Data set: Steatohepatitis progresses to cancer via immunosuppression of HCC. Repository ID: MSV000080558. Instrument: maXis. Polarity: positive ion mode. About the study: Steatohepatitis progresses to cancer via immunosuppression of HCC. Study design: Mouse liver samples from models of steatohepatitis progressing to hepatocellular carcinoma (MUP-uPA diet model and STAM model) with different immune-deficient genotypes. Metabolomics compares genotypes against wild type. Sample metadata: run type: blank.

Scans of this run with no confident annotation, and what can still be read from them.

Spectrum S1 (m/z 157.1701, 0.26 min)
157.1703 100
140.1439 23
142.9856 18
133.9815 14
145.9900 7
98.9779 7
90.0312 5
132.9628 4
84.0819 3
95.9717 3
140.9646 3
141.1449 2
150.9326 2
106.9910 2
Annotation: Neutral losses: NH3 to 140.1439. Assigned ions: 140.1439 C9H18N+, 84.0819 C5H10N+. Tentative composition C9H21N2+.

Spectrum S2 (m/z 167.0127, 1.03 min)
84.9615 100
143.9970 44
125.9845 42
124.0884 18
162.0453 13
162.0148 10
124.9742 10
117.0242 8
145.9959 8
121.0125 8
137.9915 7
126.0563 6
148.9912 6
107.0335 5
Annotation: Likely manganese adduct ion: MnC6H10NO+.

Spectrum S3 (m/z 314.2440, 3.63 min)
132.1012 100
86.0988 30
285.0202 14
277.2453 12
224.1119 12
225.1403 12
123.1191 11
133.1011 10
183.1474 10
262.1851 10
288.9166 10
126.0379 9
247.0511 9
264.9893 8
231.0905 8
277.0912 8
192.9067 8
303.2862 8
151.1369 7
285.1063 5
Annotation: Tentative composition C16H32N3O3+. Another ion of the same compound would help confirm this.

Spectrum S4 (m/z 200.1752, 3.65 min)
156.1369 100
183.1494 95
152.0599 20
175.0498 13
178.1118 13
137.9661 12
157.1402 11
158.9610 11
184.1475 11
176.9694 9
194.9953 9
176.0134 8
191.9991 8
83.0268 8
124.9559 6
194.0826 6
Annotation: Neutral losses: NH3 to 183.1494. Likely formula C10H21N3O ([M+H]+, ion C10H22N3O+). A better scan would help confirm this.

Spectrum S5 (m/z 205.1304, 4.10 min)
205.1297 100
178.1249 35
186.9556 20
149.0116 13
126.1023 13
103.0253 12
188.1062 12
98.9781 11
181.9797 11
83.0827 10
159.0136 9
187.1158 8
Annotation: The ion is C10H18N2NaO+. Another ion of the same compound would help confirm this.

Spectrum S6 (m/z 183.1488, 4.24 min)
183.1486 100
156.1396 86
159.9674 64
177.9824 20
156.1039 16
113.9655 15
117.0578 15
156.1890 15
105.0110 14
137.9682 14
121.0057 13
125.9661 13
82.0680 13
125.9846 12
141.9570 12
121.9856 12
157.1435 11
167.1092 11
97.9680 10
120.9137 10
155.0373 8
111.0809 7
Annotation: The ion is C10H19N2O+. A better scan would help confirm this. Some main peaks are unassigned, so the spectrum may be mixed.

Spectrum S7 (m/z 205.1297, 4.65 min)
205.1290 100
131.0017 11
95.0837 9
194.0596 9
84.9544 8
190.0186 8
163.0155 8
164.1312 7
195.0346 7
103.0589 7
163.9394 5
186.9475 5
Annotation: Tentative composition C10H18N2NaO+. Another ion of the same compound would help confirm this.

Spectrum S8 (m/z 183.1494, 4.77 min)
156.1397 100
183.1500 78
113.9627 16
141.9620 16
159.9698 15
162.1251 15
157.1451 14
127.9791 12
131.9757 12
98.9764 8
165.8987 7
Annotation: Neutral losses: HCN to 156.1397. Tentative composition C10H19N2O+. A better scan would help confirm this.

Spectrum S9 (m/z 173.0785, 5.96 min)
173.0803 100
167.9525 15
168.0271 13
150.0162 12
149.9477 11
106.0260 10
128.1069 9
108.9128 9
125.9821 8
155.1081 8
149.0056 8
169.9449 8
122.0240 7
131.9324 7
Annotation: Tentative composition C6H14NaO4+. The call may need more than this one scan.

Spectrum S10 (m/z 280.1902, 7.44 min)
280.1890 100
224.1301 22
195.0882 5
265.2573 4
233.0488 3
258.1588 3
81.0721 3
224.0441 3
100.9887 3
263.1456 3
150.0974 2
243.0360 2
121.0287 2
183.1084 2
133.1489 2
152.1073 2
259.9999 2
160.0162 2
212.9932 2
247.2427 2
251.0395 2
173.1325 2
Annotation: Likely formula C16H25NO3 ([M+H]+, ion C16H26NO3+).

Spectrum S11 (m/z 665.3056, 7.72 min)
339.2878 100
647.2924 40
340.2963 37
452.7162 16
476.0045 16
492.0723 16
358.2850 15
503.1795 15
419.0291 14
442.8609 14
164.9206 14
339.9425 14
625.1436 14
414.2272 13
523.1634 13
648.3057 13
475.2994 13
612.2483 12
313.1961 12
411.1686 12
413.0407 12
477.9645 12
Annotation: Neutral losses: H2O to 647.2924. Formula candidates: C36H45N2O10+ (60% of fragment height). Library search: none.

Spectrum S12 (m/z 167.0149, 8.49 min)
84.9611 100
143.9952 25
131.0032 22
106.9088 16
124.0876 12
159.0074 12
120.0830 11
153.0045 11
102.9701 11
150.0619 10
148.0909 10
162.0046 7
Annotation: Likely inorganic or metal-containing ion.

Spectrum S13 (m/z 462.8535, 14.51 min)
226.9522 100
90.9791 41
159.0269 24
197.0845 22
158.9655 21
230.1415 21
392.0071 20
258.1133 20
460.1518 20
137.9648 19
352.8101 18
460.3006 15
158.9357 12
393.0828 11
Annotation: Likely salt cluster ion: C4H8O10Cl2Na6K+. A better scan would help confirm this.
